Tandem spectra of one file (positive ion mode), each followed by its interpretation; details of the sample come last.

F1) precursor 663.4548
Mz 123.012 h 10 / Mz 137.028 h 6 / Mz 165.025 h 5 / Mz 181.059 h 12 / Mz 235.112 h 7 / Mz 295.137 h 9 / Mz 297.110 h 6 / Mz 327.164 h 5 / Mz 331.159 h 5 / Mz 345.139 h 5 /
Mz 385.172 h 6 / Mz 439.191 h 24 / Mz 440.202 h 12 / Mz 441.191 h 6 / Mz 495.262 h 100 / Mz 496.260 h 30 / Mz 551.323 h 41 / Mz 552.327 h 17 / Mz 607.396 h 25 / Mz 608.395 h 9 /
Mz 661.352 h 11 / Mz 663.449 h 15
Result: The ion is C42H64O4P+. This scan alone may not settle the call. Eluted at 7.3 min.

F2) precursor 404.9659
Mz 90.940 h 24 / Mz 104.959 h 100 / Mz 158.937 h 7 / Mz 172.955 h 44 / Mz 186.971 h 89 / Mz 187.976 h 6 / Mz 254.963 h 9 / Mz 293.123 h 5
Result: Reads as inorganic or metal-containing ion. Eluted at 8.9 min.

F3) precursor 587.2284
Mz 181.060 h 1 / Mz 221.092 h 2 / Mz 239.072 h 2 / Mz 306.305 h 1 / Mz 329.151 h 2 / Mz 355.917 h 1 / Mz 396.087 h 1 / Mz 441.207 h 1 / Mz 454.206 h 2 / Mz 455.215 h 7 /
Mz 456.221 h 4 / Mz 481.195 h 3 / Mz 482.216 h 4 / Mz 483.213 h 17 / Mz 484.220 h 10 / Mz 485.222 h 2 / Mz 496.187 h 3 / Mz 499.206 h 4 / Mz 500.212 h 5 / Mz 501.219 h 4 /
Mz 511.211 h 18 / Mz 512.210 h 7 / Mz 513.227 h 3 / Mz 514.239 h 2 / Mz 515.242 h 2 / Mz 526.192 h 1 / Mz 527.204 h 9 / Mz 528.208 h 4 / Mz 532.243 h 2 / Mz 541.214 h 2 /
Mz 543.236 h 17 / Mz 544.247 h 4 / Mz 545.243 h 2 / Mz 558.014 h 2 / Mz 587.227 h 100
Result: Formula candidates: C26H39N2O11S+, score 0.11. Precursor loses C2H2O3 to 513.227. Eluted at 4.0 min.

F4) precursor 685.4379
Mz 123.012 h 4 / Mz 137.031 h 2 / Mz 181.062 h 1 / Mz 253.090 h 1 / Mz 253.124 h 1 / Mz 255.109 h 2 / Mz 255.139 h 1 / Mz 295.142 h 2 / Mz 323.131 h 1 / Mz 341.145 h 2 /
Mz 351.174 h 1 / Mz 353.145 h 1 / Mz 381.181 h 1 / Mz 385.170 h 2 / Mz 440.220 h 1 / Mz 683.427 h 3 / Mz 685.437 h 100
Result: The ion is C42H63NaO4P+. Another ion of the same compound would help confirm this. Eluted at 8.0 min.

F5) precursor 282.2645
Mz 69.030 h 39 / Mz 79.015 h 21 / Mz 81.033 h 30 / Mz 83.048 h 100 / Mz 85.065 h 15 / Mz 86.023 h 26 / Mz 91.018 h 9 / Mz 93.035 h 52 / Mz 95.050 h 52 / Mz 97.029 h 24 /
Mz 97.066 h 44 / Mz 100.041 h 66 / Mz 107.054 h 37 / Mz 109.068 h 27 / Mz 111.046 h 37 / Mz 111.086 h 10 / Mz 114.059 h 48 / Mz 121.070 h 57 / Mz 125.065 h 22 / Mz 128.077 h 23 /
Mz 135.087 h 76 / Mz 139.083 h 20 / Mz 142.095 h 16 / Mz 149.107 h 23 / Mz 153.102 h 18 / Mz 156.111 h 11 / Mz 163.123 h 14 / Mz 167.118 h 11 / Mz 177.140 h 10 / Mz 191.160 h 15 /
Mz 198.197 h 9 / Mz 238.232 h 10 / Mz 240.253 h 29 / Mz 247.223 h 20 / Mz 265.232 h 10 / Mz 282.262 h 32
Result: Precursor loses C2H2O to 240.253. Eluted at 3.9 min.

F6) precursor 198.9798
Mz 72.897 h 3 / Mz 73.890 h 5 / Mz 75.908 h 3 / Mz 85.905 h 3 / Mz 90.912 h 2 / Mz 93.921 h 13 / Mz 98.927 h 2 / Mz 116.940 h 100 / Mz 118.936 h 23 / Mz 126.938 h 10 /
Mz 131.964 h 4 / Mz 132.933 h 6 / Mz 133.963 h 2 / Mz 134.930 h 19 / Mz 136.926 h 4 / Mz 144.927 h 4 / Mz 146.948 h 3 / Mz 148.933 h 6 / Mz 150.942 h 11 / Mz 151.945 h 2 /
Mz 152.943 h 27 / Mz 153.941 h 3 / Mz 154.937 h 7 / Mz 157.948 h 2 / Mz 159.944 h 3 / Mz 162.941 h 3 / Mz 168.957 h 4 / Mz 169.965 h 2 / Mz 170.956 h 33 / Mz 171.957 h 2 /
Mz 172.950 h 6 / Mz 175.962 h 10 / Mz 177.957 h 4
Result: Reads as inorganic or metal-containing ion. Eluted at 9.0 min.

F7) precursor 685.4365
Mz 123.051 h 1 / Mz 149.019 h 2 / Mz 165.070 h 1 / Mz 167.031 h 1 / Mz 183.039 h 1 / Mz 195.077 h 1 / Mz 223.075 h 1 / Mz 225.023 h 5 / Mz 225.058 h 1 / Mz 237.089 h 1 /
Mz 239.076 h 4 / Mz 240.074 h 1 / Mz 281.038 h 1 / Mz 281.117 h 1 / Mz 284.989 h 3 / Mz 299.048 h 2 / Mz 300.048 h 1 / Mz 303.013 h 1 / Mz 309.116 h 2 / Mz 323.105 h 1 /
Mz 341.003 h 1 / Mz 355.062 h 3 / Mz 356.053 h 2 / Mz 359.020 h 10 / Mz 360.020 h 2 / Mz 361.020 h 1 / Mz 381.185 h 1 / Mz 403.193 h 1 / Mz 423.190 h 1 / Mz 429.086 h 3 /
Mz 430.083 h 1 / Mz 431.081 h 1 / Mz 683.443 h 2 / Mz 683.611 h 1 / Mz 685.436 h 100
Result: The ion is C42H63NaO4P+. Another ion of the same compound would help confirm this. Eluted at 7.3 min.

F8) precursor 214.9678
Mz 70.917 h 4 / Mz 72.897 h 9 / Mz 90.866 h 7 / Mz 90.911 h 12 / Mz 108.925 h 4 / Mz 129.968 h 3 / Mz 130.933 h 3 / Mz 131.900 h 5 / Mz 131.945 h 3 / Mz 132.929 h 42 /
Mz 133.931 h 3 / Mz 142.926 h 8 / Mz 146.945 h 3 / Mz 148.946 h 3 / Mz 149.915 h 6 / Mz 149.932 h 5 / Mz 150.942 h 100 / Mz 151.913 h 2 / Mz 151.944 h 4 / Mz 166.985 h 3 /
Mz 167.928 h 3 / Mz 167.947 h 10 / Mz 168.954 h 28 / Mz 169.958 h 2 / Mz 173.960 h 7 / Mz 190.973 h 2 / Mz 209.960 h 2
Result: Reads as inorganic or metal-containing ion. Eluted at 9.6 min.

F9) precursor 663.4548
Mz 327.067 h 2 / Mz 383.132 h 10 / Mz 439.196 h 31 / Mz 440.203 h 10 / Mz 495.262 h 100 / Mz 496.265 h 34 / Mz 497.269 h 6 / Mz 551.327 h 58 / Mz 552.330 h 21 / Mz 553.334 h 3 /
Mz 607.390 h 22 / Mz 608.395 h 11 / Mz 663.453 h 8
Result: The ion is C42H64O4P+. This scan alone may not settle the call. Eluted at 6.6 min.

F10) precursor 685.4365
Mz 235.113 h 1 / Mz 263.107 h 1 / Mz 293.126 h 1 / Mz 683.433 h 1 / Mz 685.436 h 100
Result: The ion is C42H63NaO4P+. Another ion of the same compound would help confirm this. Eluted at 6.7 min.

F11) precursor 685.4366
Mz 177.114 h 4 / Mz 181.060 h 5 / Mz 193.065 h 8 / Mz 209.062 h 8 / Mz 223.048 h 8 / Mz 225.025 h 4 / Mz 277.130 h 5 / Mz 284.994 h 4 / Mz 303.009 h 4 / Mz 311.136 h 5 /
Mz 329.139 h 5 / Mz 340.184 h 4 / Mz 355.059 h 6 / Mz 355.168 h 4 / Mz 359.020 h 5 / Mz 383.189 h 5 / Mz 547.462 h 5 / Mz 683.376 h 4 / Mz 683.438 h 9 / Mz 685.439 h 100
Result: The ion is C42H63NaO4P+. Another ion of the same compound would help confirm this. Eluted at 5.2 min.

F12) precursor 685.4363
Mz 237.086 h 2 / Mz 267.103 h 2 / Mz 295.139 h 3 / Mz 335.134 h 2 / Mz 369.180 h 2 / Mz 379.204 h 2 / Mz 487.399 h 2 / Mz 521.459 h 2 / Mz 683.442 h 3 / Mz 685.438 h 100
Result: The ion is C42H63NaO4P+. Another ion of the same compound would help confirm this. Eluted at 8.5 min.

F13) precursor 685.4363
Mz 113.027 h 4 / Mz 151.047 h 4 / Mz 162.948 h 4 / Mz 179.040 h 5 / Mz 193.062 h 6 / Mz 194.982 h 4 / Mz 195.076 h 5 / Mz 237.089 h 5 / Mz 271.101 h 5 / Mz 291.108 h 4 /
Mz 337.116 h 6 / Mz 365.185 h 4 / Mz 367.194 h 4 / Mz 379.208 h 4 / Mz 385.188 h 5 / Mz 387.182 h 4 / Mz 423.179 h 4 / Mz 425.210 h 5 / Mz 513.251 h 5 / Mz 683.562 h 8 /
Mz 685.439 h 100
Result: Ion formula probably C42H63NaO4P+. Another ion of the same compound would help confirm this. Eluted at 5.7 min.

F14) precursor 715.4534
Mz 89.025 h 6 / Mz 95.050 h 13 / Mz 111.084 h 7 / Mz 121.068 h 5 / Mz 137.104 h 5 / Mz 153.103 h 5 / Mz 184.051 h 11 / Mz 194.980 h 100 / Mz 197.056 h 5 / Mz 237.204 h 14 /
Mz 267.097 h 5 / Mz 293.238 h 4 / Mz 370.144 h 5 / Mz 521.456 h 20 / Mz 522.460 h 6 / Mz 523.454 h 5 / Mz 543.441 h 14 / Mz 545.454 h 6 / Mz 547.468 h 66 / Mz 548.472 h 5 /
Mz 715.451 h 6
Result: Ion formula probably C36H69NaO10P+. Another ion of the same compound would help confirm this. Eluted at 3.4 min.

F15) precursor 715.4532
Mz 123.011 h 4 / Mz 127.127 h 3 / Mz 179.081 h 4 / Mz 194.981 h 100 / Mz 197.059 h 7 label C13H9O2+ / Mz 253.084 h 4 / Mz 253.125 h 4 / Mz 255.100 h 3 / Mz 267.105 h 4 / Mz 309.231 h 4 /
Mz 319.187 h 4 / Mz 363.122 h 4 / Mz 387.186 h 5 / Mz 521.458 h 18 label C33H61O4+ / Mz 543.445 h 5 / Mz 545.444 h 4 / Mz 713.607 h 5 / Mz 715.454 h 12 label precursor
Result: Ion formula probably C36H69NaO10P+. Eluted at 7.9 min.

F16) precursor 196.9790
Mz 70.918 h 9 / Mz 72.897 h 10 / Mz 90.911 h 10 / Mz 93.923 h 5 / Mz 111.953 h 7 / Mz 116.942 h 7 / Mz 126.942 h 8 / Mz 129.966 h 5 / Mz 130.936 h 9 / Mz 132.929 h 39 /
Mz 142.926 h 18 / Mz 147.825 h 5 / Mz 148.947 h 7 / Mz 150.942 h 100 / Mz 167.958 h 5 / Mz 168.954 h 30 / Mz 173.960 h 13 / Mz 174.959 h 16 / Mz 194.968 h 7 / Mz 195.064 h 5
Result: Reads as inorganic or metal-containing ion. Eluted at 10.0 min.

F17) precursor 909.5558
Mz 197.056 h 6 label C8H9N2O4+ / Mz 209.054 h 7 label C7H10N2NaO4+ / Mz 251.109 h 5 / Mz 367.214 h 5 / Mz 439.189 h 5 / Mz 497.193 h 5 / Mz 556.226 h 5 / Mz 572.230 h 5 / Mz 581.223 h 14 / Mz 582.166 h 5 /
Mz 582.220 h 6 / Mz 631.253 h 100 label C35H36N4NaO6+ / Mz 632.257 h 36 / Mz 633.263 h 9 / Mz 909.558 h 41 label precursor
Result: C55H74N4NaO6+; most likely C55H74N4O6 as [M+Na]+. No structure assigned. Another ion of the same compound would help confirm this. Eluted at 6.3 min.

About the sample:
MS platform: impact HD
Study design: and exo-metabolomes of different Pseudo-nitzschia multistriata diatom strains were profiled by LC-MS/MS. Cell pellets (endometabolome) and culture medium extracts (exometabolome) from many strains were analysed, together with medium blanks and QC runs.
Run type: blank
Dataset: Pseudo-nitzschia multistriata
MassIVE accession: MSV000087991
